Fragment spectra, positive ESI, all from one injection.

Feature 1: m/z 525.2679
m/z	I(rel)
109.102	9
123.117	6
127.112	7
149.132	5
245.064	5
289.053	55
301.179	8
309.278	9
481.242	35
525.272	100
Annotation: Fragments with one fitting formula: 149.132 C11H17+, 127.112 C8H15O+, 123.117 C9H15+, 109.102 C8H13+. Eluted at 309 s.

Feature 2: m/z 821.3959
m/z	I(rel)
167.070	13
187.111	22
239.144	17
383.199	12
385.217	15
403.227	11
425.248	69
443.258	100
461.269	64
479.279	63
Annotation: Best ion formula, uncertain: C42H61O16+. Estimated probability 0.81. Eluted at 312 s.
Peaks:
m/z 167.070 C9H11O3+
m/z 187.111 C13H15O+
m/z 239.144 C17H19O+
m/z 385.217 C27H29O2+
m/z 403.227 C27H31O3+
m/z 425.248 C30H33O2+
m/z 443.258 C30H35O3+
m/z 461.269 C30H37O4+
m/z 479.279 C30H39O5+

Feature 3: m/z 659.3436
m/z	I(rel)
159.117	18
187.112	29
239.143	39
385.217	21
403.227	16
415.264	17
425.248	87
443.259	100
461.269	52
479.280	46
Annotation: Mass differences fit C6H12O6 to 479.280. Fragments with one fitting formula: 159.117 C12H15+. Eluted at 312 s.

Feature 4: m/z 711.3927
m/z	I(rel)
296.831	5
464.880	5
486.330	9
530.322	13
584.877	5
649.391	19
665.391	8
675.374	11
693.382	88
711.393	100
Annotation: Mass differences fit H2O to 693.382, 2 H2O to 675.374. Candidate ion formulas, none certain: C35H60NaO13+, score 0.43. Eluted at 312 s.

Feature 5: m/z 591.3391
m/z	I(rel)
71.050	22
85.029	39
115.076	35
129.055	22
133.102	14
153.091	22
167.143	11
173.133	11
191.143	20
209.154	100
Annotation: Fragments with one fitting formula: 173.133 C13H17+, 167.143 C11H19O+, 133.102 C10H13+, 129.055 C6H9O3+, 115.076 C6H11O2+, 85.029 C4H5O2+, 71.050 C4H7O+. Candidate ion formulas, none certain: C29H51O12+, score 0.32. Eluted at 314 s.

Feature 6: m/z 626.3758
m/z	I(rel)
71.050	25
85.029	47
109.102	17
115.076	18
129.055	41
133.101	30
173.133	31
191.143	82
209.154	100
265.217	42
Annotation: Best ion formula, uncertain: C29H56NO13+. Another ion of the same compound would help confirm this. Estimated probability 0.68. Eluted at 314 s.
Peaks:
m/z 71.050 C4H7O+
m/z 85.029 C4H5O2+
m/z 109.102 C8H13+
m/z 115.076 C6H11O2+
m/z 129.055 C6H9O3+
m/z 133.101 C10H13+
m/z 173.133 C13H17+
m/z 191.143 C13H19O+
m/z 209.154 C13H21O2+
m/z 265.217 C17H29O2+

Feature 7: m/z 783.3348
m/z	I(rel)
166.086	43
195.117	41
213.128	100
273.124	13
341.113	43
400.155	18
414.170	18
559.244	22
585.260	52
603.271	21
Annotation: Mass differences fit C6H12O6 to 603.271. Eluted at 315 s.

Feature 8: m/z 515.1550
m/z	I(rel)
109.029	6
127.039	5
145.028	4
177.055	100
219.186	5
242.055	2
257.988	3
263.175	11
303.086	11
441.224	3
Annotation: Best ion formula, uncertain: C26H27O11+. Estimated probability 0.90. Eluted at 318 s.
Chance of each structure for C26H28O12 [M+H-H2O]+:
COc1cc(C=CC(=O)OC2C(O)C(O)C(O)C(OC(=O)C=Cc3ccc(O)c(OC)c3)C2O)ccc1O 9%
COc1cc(C=CC(=O)OC2C(O)C(O)C(OC(=O)C=Cc3ccc(O)c(OC)c3)C(O)C2O)ccc1O 6%
not listed 85%
Peaks:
m/z 109.029 C6H5O2+
m/z 127.039 C6H7O3+
m/z 145.028 C9H5O2+
m/z 177.055 C10H9O3+
m/z 303.086 C16H15O6+

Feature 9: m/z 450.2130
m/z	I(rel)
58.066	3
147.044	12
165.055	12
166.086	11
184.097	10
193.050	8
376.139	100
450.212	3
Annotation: Best ion formula, uncertain: C23H32NO8+. Estimated probability 0.65. Eluted at 318 s.
Peaks:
m/z 147.044 C9H7O2+
m/z 165.055 C9H9O3+
m/z 166.086 C9H12NO2+
m/z 184.097 C9H14NO3+
m/z 193.050 C10H9O4+
m/z 376.139 C19H22NO7+
m/z 450.212 C23H32NO8+ (precursor)

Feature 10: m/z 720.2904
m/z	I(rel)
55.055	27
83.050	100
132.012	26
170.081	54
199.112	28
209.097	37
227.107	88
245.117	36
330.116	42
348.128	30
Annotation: Fragments with one fitting formula: 83.050 C5H7O+, 55.055 C4H7+. Eluted at 321 s.

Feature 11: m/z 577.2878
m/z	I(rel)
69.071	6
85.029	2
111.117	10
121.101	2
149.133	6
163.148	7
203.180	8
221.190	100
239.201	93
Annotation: Fragments with one fitting formula: 163.148 C12H19+, 149.133 C11H17+, 111.117 C8H15+, 69.071 C5H9+. Candidate ion formulas, none certain: C27H45O13+, score 0.23. Eluted at 321 s.

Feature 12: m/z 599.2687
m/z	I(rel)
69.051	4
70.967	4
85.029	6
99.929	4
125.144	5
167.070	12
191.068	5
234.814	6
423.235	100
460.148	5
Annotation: Likely formula C27H44O13 ([M+Na]+, ion C27H44NaO13+). A better scan would help confirm this. Estimated probability 0.80. Eluted at 323 s.
Peaks:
m/z 85.029 C4H5O2+
m/z 167.070 C9H11O3+
m/z 191.068 C9H12NaO3+
m/z 423.235 C21H36NaO7+

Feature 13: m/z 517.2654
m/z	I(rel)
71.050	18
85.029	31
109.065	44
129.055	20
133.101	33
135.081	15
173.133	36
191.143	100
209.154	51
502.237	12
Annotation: Likely formula C25H40O11 ([M+H]+, ion C25H41O11+). Likely class: Fatty Acyls. Estimated probability 0.89. Eluted at 324 s.
Peaks:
m/z 71.050 C4H7O+
m/z 85.029 C4H5O2+
m/z 109.065 C7H9O+
m/z 129.055 C6H9O3+
m/z 133.101 C10H13+
m/z 135.081 C9H11O+
m/z 173.133 C13H17+
m/z 191.143 C13H19O+
m/z 209.154 C13H21O2+

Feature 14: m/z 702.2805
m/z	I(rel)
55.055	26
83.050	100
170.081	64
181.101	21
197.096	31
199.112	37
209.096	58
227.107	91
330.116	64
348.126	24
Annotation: Fragments with one fitting formula: 170.081 C8H12NO3+, 83.050 C5H7O+, 55.055 C4H7+. Eluted at 324 s.

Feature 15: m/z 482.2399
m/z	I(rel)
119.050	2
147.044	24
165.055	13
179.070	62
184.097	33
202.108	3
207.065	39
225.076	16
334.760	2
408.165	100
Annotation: Best ion formula, uncertain: C24H36NO9+. A better scan would help confirm this. Estimated probability 0.57. Eluted at 327 s.
Peaks:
m/z 147.044 C9H7O2+
m/z 165.055 C9H9O3+
m/z 179.070 C10H11O3+
m/z 184.097 C9H14NO3+
m/z 207.065 C11H11O4+
m/z 225.076 C11H13O5+
m/z 408.165 C20H26NO8+

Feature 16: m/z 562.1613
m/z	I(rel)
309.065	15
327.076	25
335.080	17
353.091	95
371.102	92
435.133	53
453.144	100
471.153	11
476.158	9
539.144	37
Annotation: Candidate ion formulas, none certain: C23H32NO13S+, score 0.24. Eluted at 328 s.

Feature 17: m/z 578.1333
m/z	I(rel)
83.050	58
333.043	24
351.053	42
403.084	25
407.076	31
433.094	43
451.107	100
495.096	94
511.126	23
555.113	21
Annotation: Fragments with one fitting formula: 83.050 C5H7O+. Candidate ion formulas, none certain: C26H28NO12S+, score 0.15. Eluted at 329 s.

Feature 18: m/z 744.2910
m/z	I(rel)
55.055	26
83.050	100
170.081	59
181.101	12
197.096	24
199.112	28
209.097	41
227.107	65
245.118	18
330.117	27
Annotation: Fragments with one fitting formula: 83.050 C5H7O+, 55.055 C4H7+. Eluted at 332 s.

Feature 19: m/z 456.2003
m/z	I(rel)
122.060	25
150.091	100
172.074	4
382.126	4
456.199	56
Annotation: Best ion formula, uncertain: C23H31NNaO7+. Another ion of the same compound would help confirm this. Estimated probability 0.72. Eluted at 333 s.
Peaks:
m/z 122.060 C7H8NO+
m/z 150.091 C9H12NO+
m/z 456.199 C23H31NNaO7+ (precursor)

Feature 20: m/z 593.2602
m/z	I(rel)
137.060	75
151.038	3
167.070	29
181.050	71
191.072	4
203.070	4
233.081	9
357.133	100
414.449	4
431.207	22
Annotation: Mass differences fit C6H10O5 to 431.207. Candidate ion formulas, none certain: C30H41O12+, score 0.78. Under C30H41O12+: assigned ions: 431.207 C24H31O7+, 357.133 C20H21O6+, 233.081 C13H13O4+, 203.070 C12H11O3+, 181.050 C9H9O4+, 167.070 C9H11O3+, 137.060 C8H9O2+. Eluted at 335 s.

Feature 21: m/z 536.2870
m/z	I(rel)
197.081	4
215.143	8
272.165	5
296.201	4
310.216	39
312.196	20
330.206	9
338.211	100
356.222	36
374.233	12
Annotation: Likely formula C28H41NO9 ([M+H]+, ion C28H42NO9+). Estimated probability 0.77. Eluted at 335 s.
Peaks:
m/z 197.081 C10H13O4+
m/z 215.143 C15H19O+
m/z 272.165 C17H22NO2+
m/z 296.201 C20H26NO+
m/z 310.216 C21H28NO+
m/z 312.196 C20H26NO2+
m/z 330.206 C20H28NO3+
m/z 338.211 C22H28NO2+
m/z 356.222 C22H30NO3+
m/z 374.233 C22H32NO4+

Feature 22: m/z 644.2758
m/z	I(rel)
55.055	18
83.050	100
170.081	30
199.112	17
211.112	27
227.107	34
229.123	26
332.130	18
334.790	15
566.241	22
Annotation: Fragments with one fitting formula: 170.081 C8H12NO3+, 83.050 C5H7O+, 55.055 C4H7+. Eluted at 338 s.

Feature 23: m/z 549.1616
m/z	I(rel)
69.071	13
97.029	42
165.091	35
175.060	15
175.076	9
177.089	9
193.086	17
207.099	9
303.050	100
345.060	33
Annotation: Best ion formula, uncertain: C26H29O13+. A better scan would help confirm this. Estimated probability 0.70. Eluted at 345 s.
Peaks:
m/z 69.071 C5H9+
m/z 97.029 C5H5O2+
m/z 165.091 C10H13O2+
m/z 175.060 C7H11O5+
m/z 175.076 C11H11O2+
m/z 193.086 C11H13O3+
m/z 303.050 C15H11O7+
m/z 345.060 C17H13O8+

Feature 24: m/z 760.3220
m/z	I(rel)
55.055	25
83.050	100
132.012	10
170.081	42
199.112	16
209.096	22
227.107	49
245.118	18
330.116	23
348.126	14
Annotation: Fragments with one fitting formula: 83.050 C5H7O+, 55.055 C4H7+. Eluted at 345 s.

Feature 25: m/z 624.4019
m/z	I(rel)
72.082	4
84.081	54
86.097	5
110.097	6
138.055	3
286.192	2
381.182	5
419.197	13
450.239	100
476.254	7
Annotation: Fragments with one fitting formula: 110.097 C7H12N+, 84.081 C5H10N+. Eluted at 346 s.

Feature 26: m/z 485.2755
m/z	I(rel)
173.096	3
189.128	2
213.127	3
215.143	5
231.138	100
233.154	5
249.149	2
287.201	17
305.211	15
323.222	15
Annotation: Mass differences fit C6H10O5 to 323.222, C6H12O6 to 305.211. Candidate ion formulas, none certain: C25H41O9+, score 0.58; C26H37N4O5+, score 0.13; C26H45O4S2+, score 0.12. Under C25H41O9+: fragment formulas: 323.222 C19H31O4+, 305.211 C19H29O3+, 287.201 C19H27O2+, 233.154 C15H21O2+, 231.138 C15H19O2+, 215.143 C15H19O+. Eluted at 348 s.

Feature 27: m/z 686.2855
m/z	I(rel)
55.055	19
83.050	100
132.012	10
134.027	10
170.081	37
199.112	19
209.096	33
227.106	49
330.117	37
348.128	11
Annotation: Fragments with one fitting formula: 170.081 C8H12NO3+, 83.050 C5H7O+, 55.055 C4H7+. Eluted at 350 s.

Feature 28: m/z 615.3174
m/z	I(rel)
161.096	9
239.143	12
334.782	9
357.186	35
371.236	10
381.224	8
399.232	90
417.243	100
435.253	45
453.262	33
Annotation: Best ion formula, uncertain: C34H47O10+. Estimated probability 0.81. Eluted at 350 s.
Peaks:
m/z 161.096 C11H13O+
m/z 239.143 C17H19O+
m/z 371.236 C27H31O+
m/z 417.243 C28H33O3+
m/z 435.253 C28H35O4+
m/z 453.262 C28H37O5+

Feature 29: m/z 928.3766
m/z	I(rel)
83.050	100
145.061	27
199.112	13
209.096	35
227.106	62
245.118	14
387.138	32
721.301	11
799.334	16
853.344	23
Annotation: Best ion formula, uncertain: C41H63NNaO21+. Another ion of the same compound would help confirm this. Estimated probability 0.56. Eluted at 357 s.
Peaks:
m/z 83.050 C5H7O+
m/z 199.112 C14H15O+
m/z 209.096 C15H13O+
m/z 227.106 C15H15O2+
m/z 245.118 C15H17O3+
m/z 799.334 C36H56NaO18+
m/z 853.344 C39H58NaO19+

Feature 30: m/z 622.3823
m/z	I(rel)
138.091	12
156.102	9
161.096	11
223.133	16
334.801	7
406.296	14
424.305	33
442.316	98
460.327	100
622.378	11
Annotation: Likely formula C30H55NO12 ([M+H]+, ion C30H56NO12+). Estimated probability 0.72. Eluted at 357 s.
Peaks:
m/z 138.091 C8H12NO+
m/z 156.102 C8H14NO2+
m/z 161.096 C11H13O+
m/z 223.133 C13H19O3+
m/z 424.305 C24H42NO5+
m/z 442.316 C24H44NO6+
m/z 460.327 C24H46NO7+
m/z 622.378 C30H56NO12+ (precursor)

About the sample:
Organism or sample type: Arnoglossum plantagineum
MS platform: Orbitrap Fusion
Material: leaf
Setting: botanical garden, adult live plants
Study: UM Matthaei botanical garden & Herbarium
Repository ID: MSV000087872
